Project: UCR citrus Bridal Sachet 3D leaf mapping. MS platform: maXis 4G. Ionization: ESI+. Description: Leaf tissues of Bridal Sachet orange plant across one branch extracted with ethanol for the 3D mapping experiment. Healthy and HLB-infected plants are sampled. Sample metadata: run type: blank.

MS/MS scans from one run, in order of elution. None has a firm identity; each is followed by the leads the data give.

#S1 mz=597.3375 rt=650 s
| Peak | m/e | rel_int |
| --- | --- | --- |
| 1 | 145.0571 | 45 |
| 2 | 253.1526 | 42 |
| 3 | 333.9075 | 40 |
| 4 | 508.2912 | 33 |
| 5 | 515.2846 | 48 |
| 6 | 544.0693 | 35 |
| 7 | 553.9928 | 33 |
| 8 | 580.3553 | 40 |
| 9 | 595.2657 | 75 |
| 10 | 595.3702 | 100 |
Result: Ion formula C30H54KO9+; adduct and structure open. This ion alone may not settle the call.

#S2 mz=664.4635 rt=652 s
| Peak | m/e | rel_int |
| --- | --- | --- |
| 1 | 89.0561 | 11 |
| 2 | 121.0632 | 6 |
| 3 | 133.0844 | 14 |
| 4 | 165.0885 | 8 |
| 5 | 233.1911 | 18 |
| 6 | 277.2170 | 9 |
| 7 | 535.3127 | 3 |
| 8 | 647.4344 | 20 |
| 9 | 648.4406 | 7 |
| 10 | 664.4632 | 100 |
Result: [M+NH4]+ of C34H62O11; best candidate, uncertain: Oxtoxynol-10, CC(C)(C)CC(C)(C)c1ccc(OCCOCCOCCOCCOCCOCCOCCOCCOCCOCCO)cc1.
Peak assignments: 664.4632: C34H66NO11+ (precursor); 647.4344: C34H63O11+ (NH3 lost); 535.3127: C26H47O11+
Structure candidates for C34H62O11 [M+NH4]+, most likely first: Oxtoxynol-10, CC(C)(C)CC(C)(C)c1ccc(OCCOCCOCCOCCOCCOCCOCCOCCOCCOCCO)cc1: 58%; CCCCCCCCc1ccc(OCCOCCOCCOCCOCCOCCOCCOCCOCCOCCO)cc1: 10%; CCCCCC(C)(C)c1ccc(OCCOCCOCCOCCOCCOCCOCCOCCOCCOCCO)cc1: 4%; other: 28%

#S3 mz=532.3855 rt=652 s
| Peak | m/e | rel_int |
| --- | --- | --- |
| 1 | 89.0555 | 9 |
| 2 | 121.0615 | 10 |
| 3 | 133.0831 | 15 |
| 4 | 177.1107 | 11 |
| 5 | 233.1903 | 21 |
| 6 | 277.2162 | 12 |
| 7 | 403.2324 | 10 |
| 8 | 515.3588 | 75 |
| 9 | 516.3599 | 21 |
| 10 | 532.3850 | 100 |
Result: Likely CC(C)(C)CC(C)(C)c1ccc(OCCOCCOCCOCCOCCOCCOCCO)cc1 (C28H50O8, [M+NH4]+).
Peak assignments: 532.3850: C28H54NO8+ (precursor); 515.3588: C28H51O8+ (NH3 lost); 403.2324: C20H35O8+
Structure candidates for C28H50O8 [M+NH4]+, most likely first: CC(C)(C)CC(C)(C)c1ccc(OCCOCCOCCOCCOCCOCCOCCO)cc1: 76%; CCCCCC(C)(C)c1ccc(OCCOCCOCCOCCOCCOCCOCCO)cc1: 4%; other: 20%

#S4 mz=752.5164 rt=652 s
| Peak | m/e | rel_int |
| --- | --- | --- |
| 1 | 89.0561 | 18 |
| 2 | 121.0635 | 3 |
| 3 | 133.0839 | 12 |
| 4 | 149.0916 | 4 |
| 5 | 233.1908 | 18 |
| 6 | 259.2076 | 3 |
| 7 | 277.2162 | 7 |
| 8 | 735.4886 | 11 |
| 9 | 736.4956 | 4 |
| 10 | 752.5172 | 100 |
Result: C38H74NO13+; most likely C38H70O13 as [M+NH4]+. No structure assigned.
Peak assignments: 752.5172: C38H74NO13+ (precursor); 735.4886: C38H71O13+ (NH3 lost)
Structure candidates for C38H70O13 [M+NH4]+, most likely first: CC(C)(C)CC(C)(C)c1ccc(OCCOCCOCCOCCOCCOCCOCCOCCOCCOCCOCCOCCO)cc1: 54%; CCCCCCCCc1ccc(OCCOCCOCCOCCOCCOCCOCCOCCOCCOCCOCCOCCO)cc1: 8%; other: 38%

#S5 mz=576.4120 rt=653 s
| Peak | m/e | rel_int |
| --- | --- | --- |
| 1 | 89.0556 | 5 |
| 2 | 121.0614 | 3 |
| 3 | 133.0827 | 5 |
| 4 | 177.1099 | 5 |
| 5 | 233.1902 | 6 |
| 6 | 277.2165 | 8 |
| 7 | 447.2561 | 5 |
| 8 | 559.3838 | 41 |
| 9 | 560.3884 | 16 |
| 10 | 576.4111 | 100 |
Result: Likely Anapoe-X-114, CC(C)(C)CC(C)(C)c1ccc(OCCOCCOCCOCCOCCOCCOCCOCCO)cc1 (C30H54O9, [M+NH4]+).
Peak assignments: 576.4111: C30H58NO9+ (precursor); 559.3838: C30H55O9+ (NH3 lost); 447.2561: C22H39O9+
Structure candidates for C30H54O9 [M+NH4]+, most likely first: Anapoe-X-114, CC(C)(C)CC(C)(C)c1ccc(OCCOCCOCCOCCOCCOCCOCCOCCO)cc1: 74%; CCCCCCCCc1ccc(OCCOCCOCCOCCOCCOCCOCCOCCO)cc1: 4%; other: 22%

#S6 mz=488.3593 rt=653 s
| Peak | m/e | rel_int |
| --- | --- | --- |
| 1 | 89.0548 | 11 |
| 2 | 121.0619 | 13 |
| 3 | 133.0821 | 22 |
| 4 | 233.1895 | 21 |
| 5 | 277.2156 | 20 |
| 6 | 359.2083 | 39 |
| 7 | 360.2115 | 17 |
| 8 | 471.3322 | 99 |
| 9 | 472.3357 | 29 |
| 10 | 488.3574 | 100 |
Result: Likely CC(C)(C)CC(C)(C)c1ccc(OCCOCCOCCOCCOCCOCCO)cc1 (C26H46O7, [M+NH4]+).
Peak assignments: 488.3574: C26H50NO7+ (precursor); 471.3322: C26H47O7+ (NH3 lost); 359.2083: C18H31O7+
Structure candidates for C26H46O7 [M+NH4]+, most likely first: CC(C)(C)CC(C)(C)c1ccc(OCCOCCOCCOCCOCCOCCO)cc1: 74%; other: 26%

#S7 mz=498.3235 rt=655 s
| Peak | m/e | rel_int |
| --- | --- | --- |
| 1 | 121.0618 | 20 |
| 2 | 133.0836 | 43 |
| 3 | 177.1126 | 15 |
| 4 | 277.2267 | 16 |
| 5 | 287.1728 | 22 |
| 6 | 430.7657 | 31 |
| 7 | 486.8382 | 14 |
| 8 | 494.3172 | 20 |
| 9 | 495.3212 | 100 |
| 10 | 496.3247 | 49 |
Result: Tentative composition C23H48NO10+. This spectrum alone may not be enough to confirm it. Some main peaks are unassigned, so the spectrum may be mixed.

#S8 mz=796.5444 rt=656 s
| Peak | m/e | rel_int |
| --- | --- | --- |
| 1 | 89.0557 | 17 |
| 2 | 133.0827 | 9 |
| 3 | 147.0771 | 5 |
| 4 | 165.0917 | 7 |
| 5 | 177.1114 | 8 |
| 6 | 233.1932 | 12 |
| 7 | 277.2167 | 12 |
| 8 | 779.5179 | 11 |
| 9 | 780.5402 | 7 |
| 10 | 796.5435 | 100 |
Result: Tentative composition C40H78NO14+. This scan alone may not settle the call.

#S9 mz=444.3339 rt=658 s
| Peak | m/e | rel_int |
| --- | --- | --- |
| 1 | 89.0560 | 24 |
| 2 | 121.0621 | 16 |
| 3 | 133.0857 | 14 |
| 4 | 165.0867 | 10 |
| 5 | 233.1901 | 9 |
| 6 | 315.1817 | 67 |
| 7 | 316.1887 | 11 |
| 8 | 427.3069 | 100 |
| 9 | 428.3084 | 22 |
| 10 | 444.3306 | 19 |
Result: Likely CC(C)(C)CC(C)(C)c1ccc(OCCOCCOCCOCCOCCO)cc1 (C24H42O6, [M+NH4]+).
Peak assignments: 444.3306: C24H46NO6+ (precursor); 427.3069: C24H43O6+ (NH3 lost); 315.1817: C16H27O6+
Structure candidates for C24H42O6 [M+NH4]+, most likely first: CC(C)(C)CC(C)(C)c1ccc(OCCOCCOCCOCCOCCO)cc1: 74%; CCCCCC(C)(C)c1ccc(OCCOCCOCCOCCOCCO)cc1: 5%; other: 21%

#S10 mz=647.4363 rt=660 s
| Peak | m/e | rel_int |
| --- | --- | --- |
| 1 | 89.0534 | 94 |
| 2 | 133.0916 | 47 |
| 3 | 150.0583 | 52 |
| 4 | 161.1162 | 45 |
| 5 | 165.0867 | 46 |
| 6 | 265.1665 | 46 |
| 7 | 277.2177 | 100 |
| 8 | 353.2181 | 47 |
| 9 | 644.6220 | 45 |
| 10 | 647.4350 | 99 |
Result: Tentative composition C34H63O11+. This scan alone may not settle the call. Some main peaks are unassigned, so the spectrum may be mixed.

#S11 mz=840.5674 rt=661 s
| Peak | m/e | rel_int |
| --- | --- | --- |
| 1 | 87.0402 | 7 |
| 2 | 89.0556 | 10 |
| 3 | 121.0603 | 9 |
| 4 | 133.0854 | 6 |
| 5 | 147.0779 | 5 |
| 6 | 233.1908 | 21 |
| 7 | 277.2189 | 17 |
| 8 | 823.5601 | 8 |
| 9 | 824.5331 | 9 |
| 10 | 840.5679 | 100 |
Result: Tentative composition C42H82NO15+.

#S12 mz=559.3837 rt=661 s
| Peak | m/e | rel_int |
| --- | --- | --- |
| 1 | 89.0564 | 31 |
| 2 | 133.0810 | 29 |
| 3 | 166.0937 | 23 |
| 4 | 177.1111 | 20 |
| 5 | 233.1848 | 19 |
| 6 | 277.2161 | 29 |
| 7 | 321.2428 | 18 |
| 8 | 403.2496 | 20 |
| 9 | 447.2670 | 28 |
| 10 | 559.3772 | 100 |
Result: Tentative composition C30H55O9+. This scan alone may not settle the call. Some main peaks are unassigned, so the spectrum may be mixed.

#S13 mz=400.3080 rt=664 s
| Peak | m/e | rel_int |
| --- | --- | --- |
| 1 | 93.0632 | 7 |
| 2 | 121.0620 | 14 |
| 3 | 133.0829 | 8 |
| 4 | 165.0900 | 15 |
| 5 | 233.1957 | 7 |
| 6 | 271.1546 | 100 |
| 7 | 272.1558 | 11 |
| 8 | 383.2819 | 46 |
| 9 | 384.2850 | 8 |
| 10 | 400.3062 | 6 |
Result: Ion formula C22H42NO5+; adduct and structure open. This scan alone may not settle the call.
Peak assignments: 400.3062: C22H42NO5+ (precursor); 271.1546: C14H23O5+

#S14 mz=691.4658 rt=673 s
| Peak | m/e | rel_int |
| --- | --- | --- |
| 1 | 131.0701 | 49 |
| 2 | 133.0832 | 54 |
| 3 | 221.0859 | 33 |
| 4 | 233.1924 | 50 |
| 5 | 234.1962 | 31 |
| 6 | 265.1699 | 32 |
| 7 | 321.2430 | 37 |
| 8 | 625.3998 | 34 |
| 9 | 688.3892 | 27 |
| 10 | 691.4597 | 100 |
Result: Tentative composition C36H67O12+. This scan alone may not settle the call. Some main peaks are unassigned, so the spectrum may be mixed.

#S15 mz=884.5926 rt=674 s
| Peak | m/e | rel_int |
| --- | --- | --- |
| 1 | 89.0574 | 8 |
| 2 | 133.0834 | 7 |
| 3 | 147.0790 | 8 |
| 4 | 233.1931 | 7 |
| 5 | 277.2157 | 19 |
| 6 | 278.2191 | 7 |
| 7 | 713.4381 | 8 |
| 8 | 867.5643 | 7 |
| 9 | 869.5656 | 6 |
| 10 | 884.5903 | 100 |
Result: Neutral losses: NH3 to 867.5643. Formula: undetermined. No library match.

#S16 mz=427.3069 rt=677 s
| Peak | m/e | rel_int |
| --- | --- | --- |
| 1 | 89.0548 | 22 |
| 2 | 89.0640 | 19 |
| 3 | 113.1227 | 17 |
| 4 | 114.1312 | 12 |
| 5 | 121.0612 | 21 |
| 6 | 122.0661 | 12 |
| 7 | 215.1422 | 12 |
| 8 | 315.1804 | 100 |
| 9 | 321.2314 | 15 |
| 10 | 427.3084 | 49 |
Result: Ion formula C24H43O6+; adduct and structure open. This scan alone may not settle the call.

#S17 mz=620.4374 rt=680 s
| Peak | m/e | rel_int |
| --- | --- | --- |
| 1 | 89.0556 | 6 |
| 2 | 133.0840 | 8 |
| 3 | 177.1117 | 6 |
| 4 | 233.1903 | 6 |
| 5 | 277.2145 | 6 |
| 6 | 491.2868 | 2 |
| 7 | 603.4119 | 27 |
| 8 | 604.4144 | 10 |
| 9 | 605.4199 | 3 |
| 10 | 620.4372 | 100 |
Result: [M+NH4]+ of C32H58O10; best candidate, uncertain: Igepal CA, CC(C)(C)CC(C)(C)c1ccc(OCCOCCOCCOCCOCCOCCOCCOCCOCCO)cc1.
Peak assignments: 620.4372: C32H62NO10+ (precursor); 603.4119: C32H59O10+ (NH3 lost); 491.2868: C24H43O10+
Structure candidates for C32H58O10 [M+NH4]+, most likely first: Igepal CA, CC(C)(C)CC(C)(C)c1ccc(OCCOCCOCCOCCOCCOCCOCCOCCOCCO)cc1: 59%; CCCCCCCCc1ccc(OCCOCCOCCOCCOCCOCCOCCOCCOCCO)cc1: 13%; other: 28%

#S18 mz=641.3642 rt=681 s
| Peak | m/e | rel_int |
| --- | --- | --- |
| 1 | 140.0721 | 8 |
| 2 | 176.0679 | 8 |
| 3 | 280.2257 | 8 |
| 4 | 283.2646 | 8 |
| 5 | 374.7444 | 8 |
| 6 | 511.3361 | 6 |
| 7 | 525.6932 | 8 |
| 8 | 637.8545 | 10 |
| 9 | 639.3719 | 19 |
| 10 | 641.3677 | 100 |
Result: Ion formula C32H58KO10+; adduct and structure open. This ion alone may not settle the call.

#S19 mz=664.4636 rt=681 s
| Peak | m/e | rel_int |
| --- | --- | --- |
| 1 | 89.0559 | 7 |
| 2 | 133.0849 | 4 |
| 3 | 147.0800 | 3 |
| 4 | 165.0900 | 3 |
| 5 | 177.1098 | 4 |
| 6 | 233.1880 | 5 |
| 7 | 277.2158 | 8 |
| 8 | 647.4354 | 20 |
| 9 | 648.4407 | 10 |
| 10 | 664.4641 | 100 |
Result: [M+NH4]+ of C34H62O11; best candidate, uncertain: Oxtoxynol-10, CC(C)(C)CC(C)(C)c1ccc(OCCOCCOCCOCCOCCOCCOCCOCCOCCOCCO)cc1.
Peak assignments: 664.4641: C34H66NO11+ (precursor); 647.4354: C34H63O11+ (NH3 lost); 147.0800: C10H11O+
Structure candidates for C34H62O11 [M+NH4]+, most likely first: Oxtoxynol-10, CC(C)(C)CC(C)(C)c1ccc(OCCOCCOCCOCCOCCOCCOCCOCCOCCOCCO)cc1: 59%; CCCCCCCCc1ccc(OCCOCCOCCOCCOCCOCCOCCOCCOCCOCCO)cc1: 10%; CCCCCC(C)(C)c1ccc(OCCOCCOCCOCCOCCOCCOCCOCCOCCOCCO)cc1: 4%; other: 27%

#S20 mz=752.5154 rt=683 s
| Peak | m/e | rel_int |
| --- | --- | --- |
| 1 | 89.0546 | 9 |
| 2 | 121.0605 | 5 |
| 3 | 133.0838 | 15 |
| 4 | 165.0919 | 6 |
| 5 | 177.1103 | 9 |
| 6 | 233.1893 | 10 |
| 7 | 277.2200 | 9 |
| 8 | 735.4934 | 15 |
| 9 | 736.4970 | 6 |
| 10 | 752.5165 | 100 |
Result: Tentative composition C38H74NO13+.
Peak assignments: 752.5165: C38H74NO13+ (precursor); 735.4934: C38H71O13+ (NH3 lost)

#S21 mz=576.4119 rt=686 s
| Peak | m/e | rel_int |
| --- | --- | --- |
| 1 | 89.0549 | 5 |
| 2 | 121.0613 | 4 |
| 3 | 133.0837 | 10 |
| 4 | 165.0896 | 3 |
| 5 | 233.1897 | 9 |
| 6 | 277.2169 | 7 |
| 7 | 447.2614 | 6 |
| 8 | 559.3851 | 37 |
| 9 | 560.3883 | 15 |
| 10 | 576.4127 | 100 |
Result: Likely Anapoe-X-114, CC(C)(C)CC(C)(C)c1ccc(OCCOCCOCCOCCOCCOCCOCCOCCO)cc1 (C30H54O9, [M+NH4]+).
Peak assignments: 576.4127: C30H58NO9+ (precursor); 559.3851: C30H55O9+ (NH3 lost); 447.2614: C22H39O9+
Structure candidates for C30H54O9 [M+NH4]+, most likely first: Anapoe-X-114, CC(C)(C)CC(C)(C)c1ccc(OCCOCCOCCOCCOCCOCCOCCOCCO)cc1: 75%; CCCCCCCCc1ccc(OCCOCCOCCOCCOCCOCCOCCOCCO)cc1: 4%; other: 21%

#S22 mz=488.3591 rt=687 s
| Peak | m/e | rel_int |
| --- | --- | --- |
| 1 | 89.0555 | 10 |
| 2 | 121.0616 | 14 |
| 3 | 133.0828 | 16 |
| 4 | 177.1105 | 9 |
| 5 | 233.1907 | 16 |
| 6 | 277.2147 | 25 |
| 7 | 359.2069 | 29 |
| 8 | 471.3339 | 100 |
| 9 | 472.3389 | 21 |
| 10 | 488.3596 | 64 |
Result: Likely CC(C)(C)CC(C)(C)c1ccc(OCCOCCOCCOCCOCCOCCO)cc1 (C26H46O7, [M+NH4]+).
Peak assignments: 488.3596: C26H50NO7+ (precursor); 471.3339: C26H47O7+ (NH3 lost); 359.2069: C18H31O7+
Structure candidates for C26H46O7 [M+NH4]+, most likely first: CC(C)(C)CC(C)(C)c1ccc(OCCOCCOCCOCCOCCOCCO)cc1: 75%; other: 25%

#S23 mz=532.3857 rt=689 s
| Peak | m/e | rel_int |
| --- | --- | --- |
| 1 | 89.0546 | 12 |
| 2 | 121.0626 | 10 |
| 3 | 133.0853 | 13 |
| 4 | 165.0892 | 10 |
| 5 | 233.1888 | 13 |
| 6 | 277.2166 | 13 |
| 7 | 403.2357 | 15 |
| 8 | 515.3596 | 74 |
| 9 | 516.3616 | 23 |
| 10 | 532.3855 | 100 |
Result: Likely CC(C)(C)CC(C)(C)c1ccc(OCCOCCOCCOCCOCCOCCOCCO)cc1 (C28H50O8, [M+NH4]+).
Peak assignments: 532.3855: C28H54NO8+ (precursor); 515.3596: C28H51O8+ (NH3 lost)
Structure candidates for C28H50O8 [M+NH4]+, most likely first: CC(C)(C)CC(C)(C)c1ccc(OCCOCCOCCOCCOCCOCCOCCO)cc1: 76%; CCCCCC(C)(C)c1ccc(OCCOCCOCCOCCOCCOCCOCCO)cc1: 4%; other: 20%

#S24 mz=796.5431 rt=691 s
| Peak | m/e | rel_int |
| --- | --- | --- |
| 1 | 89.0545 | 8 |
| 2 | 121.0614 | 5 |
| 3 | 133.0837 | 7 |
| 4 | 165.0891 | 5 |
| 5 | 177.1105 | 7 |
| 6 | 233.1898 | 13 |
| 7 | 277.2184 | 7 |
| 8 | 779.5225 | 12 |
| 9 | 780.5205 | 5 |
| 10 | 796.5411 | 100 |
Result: Ion formula C40H78NO14+; adduct and structure open. This scan alone may not settle the call.

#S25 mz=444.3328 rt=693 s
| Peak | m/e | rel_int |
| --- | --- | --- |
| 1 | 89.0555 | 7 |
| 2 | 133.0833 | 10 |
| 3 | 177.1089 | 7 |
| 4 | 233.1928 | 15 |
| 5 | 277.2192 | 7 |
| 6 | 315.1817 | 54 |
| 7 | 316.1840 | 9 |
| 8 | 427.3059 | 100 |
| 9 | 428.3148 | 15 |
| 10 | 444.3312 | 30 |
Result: Likely CC(C)(C)CC(C)(C)c1ccc(OCCOCCOCCOCCOCCO)cc1 (C24H42O6, [M+NH4]+).
Peak assignments: 444.3312: C24H46NO6+ (precursor); 427.3059: C24H43O6+ (NH3 lost); 315.1817: C16H27O6+
Structure candidates for C24H42O6 [M+NH4]+, most likely first: CC(C)(C)CC(C)(C)c1ccc(OCCOCCOCCOCCOCCO)cc1: 74%; CCCCCC(C)(C)c1ccc(OCCOCCOCCOCCOCCO)cc1: 5%; other: 21%

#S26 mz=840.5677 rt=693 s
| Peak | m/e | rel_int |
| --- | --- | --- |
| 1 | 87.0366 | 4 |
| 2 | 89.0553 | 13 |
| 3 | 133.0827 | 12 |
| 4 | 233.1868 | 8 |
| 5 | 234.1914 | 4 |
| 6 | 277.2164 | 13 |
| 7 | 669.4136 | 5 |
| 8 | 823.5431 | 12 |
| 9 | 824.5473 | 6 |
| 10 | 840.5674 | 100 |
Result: Ion formula C42H82NO15+; adduct and structure open. This scan alone may not settle the call.

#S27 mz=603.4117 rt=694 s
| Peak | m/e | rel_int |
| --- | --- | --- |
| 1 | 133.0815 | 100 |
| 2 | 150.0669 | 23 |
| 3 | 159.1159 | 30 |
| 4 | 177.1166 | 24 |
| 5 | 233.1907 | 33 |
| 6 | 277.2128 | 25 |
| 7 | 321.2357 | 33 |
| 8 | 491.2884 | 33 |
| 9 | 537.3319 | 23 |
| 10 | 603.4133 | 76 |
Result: Tentative composition C32H59O10+. This scan alone may not settle the call. Some main peaks are unassigned, so the spectrum may be mixed.

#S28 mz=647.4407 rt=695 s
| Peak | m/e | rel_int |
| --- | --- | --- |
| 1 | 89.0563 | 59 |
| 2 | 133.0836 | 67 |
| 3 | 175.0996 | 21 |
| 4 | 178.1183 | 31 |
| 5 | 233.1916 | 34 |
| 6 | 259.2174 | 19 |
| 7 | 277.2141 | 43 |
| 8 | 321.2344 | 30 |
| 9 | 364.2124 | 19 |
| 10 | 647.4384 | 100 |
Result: Tentative composition C34H63O11+. This scan alone may not settle the call. Some main peaks are unassigned, so the spectrum may be mixed.

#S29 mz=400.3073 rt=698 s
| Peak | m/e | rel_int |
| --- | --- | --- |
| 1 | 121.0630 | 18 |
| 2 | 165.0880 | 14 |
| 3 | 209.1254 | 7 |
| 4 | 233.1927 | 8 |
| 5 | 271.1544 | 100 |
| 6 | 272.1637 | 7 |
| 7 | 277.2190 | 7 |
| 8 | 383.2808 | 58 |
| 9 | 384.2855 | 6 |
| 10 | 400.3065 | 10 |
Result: [M+NH4]+ of C22H38O5; best candidate, uncertain: Triton X-45(n=4), CC(C)(C)CC(C)(C)c1ccc(OCCOCCOCCOCCO)cc1. This scan alone may not settle the call.
Peak assignments: 400.3065: C22H42NO5+ (precursor); 383.2808: C22H39O5+ (NH3 lost); 271.1544: C14H23O5+
Structure candidates for C22H38O5 [M+NH4]+, most likely first: Triton X-45(n=4), CC(C)(C)CC(C)(C)c1ccc(OCCOCCOCCOCCO)cc1: 52%; other: 48%

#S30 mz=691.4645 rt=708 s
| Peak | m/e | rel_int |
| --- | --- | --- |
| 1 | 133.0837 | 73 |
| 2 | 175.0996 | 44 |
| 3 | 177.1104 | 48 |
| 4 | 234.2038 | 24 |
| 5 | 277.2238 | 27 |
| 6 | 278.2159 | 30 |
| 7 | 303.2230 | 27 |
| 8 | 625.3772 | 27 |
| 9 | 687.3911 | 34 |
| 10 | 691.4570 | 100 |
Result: Tentative composition C36H67O12+. This scan alone may not settle the call. Some main peaks are unassigned, so the spectrum may be mixed.

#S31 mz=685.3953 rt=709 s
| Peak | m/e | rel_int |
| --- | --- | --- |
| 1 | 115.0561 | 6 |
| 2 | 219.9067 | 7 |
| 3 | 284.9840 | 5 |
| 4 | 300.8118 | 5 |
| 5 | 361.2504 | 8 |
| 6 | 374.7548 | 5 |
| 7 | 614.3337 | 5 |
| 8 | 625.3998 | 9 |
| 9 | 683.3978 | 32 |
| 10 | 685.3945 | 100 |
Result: Tentative composition C37H58NaO10+. This scan alone may not settle the call.

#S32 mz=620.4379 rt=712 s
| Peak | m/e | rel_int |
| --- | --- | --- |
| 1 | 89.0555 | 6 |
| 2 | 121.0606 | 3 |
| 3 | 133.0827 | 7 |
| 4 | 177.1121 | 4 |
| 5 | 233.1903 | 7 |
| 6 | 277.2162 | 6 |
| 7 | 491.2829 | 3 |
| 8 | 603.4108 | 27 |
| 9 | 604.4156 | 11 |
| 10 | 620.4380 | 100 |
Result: [M+NH4]+ of C32H58O10; best candidate, uncertain: Igepal CA, CC(C)(C)CC(C)(C)c1ccc(OCCOCCOCCOCCOCCOCCOCCOCCOCCO)cc1.
Peak assignments: 620.4380: C32H62NO10+ (precursor); 603.4108: C32H59O10+ (NH3 lost); 491.2829: C24H43O10+
Structure candidates for C32H58O10 [M+NH4]+, most likely first: Igepal CA, CC(C)(C)CC(C)(C)c1ccc(OCCOCCOCCOCCOCCOCCOCCOCCOCCO)cc1: 59%; CCCCCCCCc1ccc(OCCOCCOCCOCCOCCOCCOCCOCCOCCO)cc1: 13%; other: 28%

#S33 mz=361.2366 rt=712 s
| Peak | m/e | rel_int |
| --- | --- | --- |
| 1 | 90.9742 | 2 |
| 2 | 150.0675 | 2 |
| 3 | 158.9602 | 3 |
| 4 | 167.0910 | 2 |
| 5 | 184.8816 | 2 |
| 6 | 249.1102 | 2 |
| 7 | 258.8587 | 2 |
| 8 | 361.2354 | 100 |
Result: Ion formula C20H34NaO4+; adduct and structure open. This ion alone may not settle the call.

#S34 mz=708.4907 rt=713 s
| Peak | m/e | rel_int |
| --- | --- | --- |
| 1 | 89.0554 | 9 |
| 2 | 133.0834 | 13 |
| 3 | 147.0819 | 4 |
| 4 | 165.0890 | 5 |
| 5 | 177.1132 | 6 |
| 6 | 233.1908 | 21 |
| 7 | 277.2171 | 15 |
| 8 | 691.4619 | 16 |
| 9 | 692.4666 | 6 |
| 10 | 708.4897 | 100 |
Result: [M+NH4]+ of C36H66O12; best candidate, uncertain: Octoxynol-11, CC(C)(C)CC(C)(C)c1ccc(OCCOCCOCCOCCOCCOCCOCCOCCOCCOCCOCCO)cc1.
Peak assignments: 708.4897: C36H70NO12+ (precursor); 691.4619: C36H67O12+ (NH3 lost)
Structure candidates for C36H66O12 [M+NH4]+, most likely first: Octoxynol-11, CC(C)(C)CC(C)(C)c1ccc(OCCOCCOCCOCCOCCOCCOCCOCCOCCOCCOCCO)cc1: 50%; CCCCCCCCc1ccc(OCCOCCOCCOCCOCCOCCOCCOCCOCCOCCOCCO)cc1: 11%; other: 39%
